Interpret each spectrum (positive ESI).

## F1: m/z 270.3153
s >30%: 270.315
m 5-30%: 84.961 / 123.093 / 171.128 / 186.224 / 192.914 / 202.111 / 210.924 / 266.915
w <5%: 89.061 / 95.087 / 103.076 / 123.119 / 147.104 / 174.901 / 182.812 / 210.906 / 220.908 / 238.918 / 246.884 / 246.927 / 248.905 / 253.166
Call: Tentative composition C18H40N+. A better scan would help confirm this. Eluted at 1.9 min.

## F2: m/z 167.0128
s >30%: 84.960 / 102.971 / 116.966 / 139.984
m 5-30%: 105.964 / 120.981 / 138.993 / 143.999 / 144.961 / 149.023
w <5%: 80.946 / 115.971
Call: Likely inorganic or metal-containing ion. Eluted at 2.0 min.

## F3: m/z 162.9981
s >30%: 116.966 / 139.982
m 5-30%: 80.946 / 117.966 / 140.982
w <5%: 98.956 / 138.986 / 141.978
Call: Likely inorganic or metal-containing ion. Eluted at 2.0 min.

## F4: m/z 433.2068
s >30%: 155.070 [C8H11O3+] / 433.206 [C20H33O10+ precursor]
m 5-30%: 83.050 [C5H7O+] / 111.044 [C6H7O2+] / 129.055 [C6H9O3+] / 156.073 / 173.081 [C8H13O4+] / 217.107 [C10H17O5+] / 389.180 [C18H29O9+ loss of C2H4O]
w <5%: 127.076 [C7H11O2+]
Call: Tentatively 1,4,7,14,17,20-hexaoxacyclohexacosane-8,13,21,26-tetrone, O=C1CCCCC(=O)OCCOCCOC(=O)CCCCC(=O)OCCOCCO1 (C20H32O10, [M+H]+). Likely class: Carboxylic acids and derivatives. Eluted at 2.0 min.
Possible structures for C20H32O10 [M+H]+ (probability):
- 1,4,7,14,17,20-hexaoxacyclohexacosane-8,13,21,26-tetrone, O=C1CCCCC(=O)OCCOCCOC(=O)CCCCC(=O)OCCOCCO1 (67%)
- other (33%)

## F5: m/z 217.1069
s >30%: 111.044 [C6H7O2+] / 155.070 [C8H11O3+ loss of C2H6O2] / 173.081 [C8H13O4+ loss of C2H4O] / 217.106 [C10H17O5+ precursor]
m 5-30%: 83.050 [C5H7O+] / 89.060 [C4H9O2+] / 101.060 [C5H9O2+] / 129.055 [C6H9O3+ loss of C4H8O2] / 156.073 / 174.084 / 194.943 / 199.096 [C10H15O4+ loss of H2O]
w <5%: 85.065 / 89.024 / 112.048 / 127.075 [C7H11O2+ loss of C3H6O3] / 172.133 / 195.943 / 212.954
Call: Tentative composition C10H17O5+. Eluted at 2.0 min.

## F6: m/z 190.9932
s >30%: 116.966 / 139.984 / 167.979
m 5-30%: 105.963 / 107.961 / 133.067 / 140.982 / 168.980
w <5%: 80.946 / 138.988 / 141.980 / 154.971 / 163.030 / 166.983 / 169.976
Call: Likely inorganic or metal-containing ion. Eluted at 2.0 min.

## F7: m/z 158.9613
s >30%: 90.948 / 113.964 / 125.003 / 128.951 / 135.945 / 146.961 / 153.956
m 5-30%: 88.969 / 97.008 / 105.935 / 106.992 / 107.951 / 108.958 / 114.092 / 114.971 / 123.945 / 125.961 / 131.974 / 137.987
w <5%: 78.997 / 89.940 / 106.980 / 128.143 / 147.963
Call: Likely inorganic or metal-containing ion. Eluted at 2.0 min.

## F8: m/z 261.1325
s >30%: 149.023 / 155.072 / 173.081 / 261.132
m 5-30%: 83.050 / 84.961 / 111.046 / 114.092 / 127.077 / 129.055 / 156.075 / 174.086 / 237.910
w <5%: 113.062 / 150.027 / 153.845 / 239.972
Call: Reads as magnesium adduct ion (MgC12H19N3O2+). Eluted at 2.0 min.

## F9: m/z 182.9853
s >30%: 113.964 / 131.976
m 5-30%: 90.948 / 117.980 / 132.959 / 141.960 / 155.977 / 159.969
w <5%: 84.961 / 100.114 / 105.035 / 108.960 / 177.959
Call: Likely inorganic or metal-containing ion. Eluted at 2.0 min.

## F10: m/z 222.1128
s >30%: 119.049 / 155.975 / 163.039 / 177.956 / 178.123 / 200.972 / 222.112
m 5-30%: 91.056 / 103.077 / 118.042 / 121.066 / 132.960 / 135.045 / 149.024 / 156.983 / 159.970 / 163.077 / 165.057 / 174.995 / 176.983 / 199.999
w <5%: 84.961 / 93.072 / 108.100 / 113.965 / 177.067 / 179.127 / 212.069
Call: The ion is C12H16NO3+. Eluted at 2.0 min.

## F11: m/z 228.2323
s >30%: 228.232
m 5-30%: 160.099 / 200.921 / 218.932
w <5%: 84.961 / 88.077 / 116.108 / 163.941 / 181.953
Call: Likely inorganic or metal-containing ion. Eluted at 2.0 min.

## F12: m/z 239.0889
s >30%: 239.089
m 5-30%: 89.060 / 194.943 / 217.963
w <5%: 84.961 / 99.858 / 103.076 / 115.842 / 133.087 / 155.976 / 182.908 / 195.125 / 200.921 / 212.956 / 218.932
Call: Tentative composition C10H16NaO5+. This ion alone may not settle the call. Eluted at 2.0 min.

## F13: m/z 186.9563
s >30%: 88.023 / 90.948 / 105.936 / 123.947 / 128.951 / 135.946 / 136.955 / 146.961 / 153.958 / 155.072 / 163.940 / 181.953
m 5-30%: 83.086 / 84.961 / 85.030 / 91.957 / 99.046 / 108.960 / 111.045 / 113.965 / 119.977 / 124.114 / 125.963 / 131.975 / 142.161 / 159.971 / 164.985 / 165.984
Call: Likely inorganic or metal-containing ion. Eluted at 2.0 min.

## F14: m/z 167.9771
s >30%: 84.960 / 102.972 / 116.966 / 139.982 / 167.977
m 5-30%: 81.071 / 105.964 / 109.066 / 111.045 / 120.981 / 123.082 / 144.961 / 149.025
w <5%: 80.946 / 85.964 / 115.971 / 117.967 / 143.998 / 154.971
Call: Likely inorganic or metal-containing ion. Eluted at 2.0 min.

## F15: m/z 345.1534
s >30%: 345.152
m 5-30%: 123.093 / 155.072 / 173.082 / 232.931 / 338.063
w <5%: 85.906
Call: Tentative composition C14H26NaO8+. This ion alone may not settle the call. Eluted at 2.1 min.

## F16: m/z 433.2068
s >30%: 155.070 [C8H11O3+] / 433.206 [C20H33O10+ precursor]
m 5-30%: 83.050 [C5H7O+] / 111.044 [C6H7O2+] / 127.075 [C7H11O2+] / 129.055 [C6H9O3+] / 156.074 / 173.081 [C8H13O4+] / 217.107 [C10H17O5+] / 389.180 [C18H29O9+ loss of C2H4O]
Call: Tentatively 1,4,7,14,17,20-hexaoxacyclohexacosane-8,13,21,26-tetrone, O=C1CCCCC(=O)OCCOCCOC(=O)CCCCC(=O)OCCOCCO1 (C20H32O10, [M+H]+). Likely class: Carboxylic acids and derivatives. Eluted at 2.1 min.
Possible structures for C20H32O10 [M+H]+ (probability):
- 1,4,7,14,17,20-hexaoxacyclohexacosane-8,13,21,26-tetrone, O=C1CCCCC(=O)OCCOCCOC(=O)CCCCC(=O)OCCOCCO1 (67%)
- other (33%)

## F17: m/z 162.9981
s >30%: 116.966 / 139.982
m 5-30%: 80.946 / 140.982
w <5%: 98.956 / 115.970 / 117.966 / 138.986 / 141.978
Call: Likely inorganic or metal-containing ion. Eluted at 2.1 min.

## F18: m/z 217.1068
s >30%: 111.044 [C6H7O2+] / 155.070 [C8H11O3+ loss of C2H6O2] / 173.081 [C8H13O4+ loss of C2H4O] / 194.943 / 217.106 [C10H17O5+ precursor]
m 5-30%: 83.050 [C5H7O+] / 89.060 [C4H9O2+] / 101.061 [C5H9O2+] / 129.055 [C6H9O3+ loss of C4H8O2] / 156.074 / 174.084 / 199.099 [C10H15O4+ loss of H2O]
w <5%: 87.045 / 112.049 / 127.075 / 172.136 / 195.943 / 212.956
Call: Tentative composition C10H17O5+. Eluted at 2.1 min.

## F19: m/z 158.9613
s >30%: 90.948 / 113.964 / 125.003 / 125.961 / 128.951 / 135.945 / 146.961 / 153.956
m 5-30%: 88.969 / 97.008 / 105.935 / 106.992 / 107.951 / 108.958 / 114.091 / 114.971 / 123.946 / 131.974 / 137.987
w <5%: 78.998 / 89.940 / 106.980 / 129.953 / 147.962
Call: Likely inorganic or metal-containing ion. Eluted at 2.1 min.

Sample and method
Organism or sample type: Homo sapiens
Instrument: Q Exactive
Preparation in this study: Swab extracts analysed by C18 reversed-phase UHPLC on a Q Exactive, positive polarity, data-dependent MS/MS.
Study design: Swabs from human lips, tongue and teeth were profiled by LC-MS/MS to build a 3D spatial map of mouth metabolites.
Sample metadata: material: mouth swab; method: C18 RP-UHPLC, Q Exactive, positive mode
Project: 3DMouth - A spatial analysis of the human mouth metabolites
